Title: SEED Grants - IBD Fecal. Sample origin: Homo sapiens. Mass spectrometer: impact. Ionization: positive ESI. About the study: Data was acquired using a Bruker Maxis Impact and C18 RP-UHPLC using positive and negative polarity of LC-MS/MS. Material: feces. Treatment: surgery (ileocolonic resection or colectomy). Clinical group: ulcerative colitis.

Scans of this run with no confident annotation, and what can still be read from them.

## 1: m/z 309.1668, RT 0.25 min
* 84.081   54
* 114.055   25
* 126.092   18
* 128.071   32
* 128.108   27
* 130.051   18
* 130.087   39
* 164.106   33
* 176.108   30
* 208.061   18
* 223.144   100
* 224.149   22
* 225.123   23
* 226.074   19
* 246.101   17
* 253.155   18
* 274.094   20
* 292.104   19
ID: C12H25N2O7+; most likely C12H24N2O7 as [M+H]+. No structure assigned.
Peak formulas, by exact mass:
225.123 C11H17N2O3+
176.108 C11H14NO+
130.087 C6H12NO2+
130.051 C5H8NO3+
128.108 C7H14NO+
128.071 C6H10NO2+
126.092 C7H12NO+
114.055 C5H8NO2+
84.081 C5H10N+
Ranked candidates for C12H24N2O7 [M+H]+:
0.31 fructosyl-lysine, NC(CCCCNCC(=O)C(O)C(O)C(O)CO)C(=O)O
0.04 NCCCCC(NCC1(O)OCC(O)C(O)C1O)C(=O)O
0.65 none of these

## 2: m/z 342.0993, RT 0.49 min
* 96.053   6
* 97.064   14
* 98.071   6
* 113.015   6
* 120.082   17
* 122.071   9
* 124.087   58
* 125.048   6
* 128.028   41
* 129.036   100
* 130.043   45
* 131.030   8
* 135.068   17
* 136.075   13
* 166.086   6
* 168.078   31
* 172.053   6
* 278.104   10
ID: Fragments with one fitting formula: 124.087 C6H10N3+, 122.071 C6H8N3+, 120.082 C8H10N+, 98.071 C4H8N3+. Possible markers: 120.082 (phenylalanine immonium). Formula: undetermined. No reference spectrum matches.

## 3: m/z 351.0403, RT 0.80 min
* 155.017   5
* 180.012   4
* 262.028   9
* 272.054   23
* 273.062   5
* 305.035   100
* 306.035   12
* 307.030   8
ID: Likely metal adduct ion.

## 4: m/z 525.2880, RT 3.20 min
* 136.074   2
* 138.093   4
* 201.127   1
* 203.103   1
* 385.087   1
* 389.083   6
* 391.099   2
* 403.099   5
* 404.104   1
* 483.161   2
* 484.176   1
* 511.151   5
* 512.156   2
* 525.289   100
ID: Tentative composition C22H46NaO12+. Another ion of the same compound would help confirm this.

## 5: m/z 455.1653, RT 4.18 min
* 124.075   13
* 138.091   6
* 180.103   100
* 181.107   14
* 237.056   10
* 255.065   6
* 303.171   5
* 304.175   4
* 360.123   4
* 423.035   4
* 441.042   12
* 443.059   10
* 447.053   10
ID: Tentative formulas, best first: C24H27N2O5S+ (71% of fragment height). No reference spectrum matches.

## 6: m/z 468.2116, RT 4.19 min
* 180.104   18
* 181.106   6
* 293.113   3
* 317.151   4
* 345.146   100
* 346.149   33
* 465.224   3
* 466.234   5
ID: Tentative composition C25H30N3O6+.
Peak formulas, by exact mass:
345.146 C18H21N2O5+

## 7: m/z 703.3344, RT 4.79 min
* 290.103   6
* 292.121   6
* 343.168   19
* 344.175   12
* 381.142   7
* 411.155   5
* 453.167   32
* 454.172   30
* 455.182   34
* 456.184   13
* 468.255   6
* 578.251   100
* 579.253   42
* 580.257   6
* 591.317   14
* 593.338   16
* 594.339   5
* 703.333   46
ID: Tentative formulas, best first: C38H47N4O9+ (97% of fragment height). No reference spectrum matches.

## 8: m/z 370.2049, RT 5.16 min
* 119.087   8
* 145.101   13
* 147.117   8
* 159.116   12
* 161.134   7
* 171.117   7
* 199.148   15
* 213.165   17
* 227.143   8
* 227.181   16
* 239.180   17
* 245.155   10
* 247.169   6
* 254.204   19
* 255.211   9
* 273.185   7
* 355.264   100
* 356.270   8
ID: Tentative composition C19H32NO4S+. This scan alone may not settle the call. Much of the strong signal is not assigned to this ion.

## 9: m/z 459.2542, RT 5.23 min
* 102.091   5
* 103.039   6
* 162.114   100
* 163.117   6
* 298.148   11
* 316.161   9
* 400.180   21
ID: Precursor loses C3H9N to 400.180. Fragments with one fitting formula: 162.114 C7H16NO3+, 103.039 C4H7O3+. Formula: undetermined. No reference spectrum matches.

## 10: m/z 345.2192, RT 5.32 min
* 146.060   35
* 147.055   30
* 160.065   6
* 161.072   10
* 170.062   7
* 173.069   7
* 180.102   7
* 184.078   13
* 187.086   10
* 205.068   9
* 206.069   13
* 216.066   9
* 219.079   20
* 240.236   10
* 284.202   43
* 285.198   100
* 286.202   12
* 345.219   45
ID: C20H29N2O3+; most likely C20H28N2O3 as [M+H]+. No structure assigned.
Peak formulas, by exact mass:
345.219 precursor
285.198 C18H25N2O+
284.202 C19H26NO+
216.066 C12H10NO3+
206.069 C10H10N2O3+•
187.086 C11H11N2O+
180.102 C10H14NO2+
161.072 C9H9N2O+
146.060 C9H8NO+
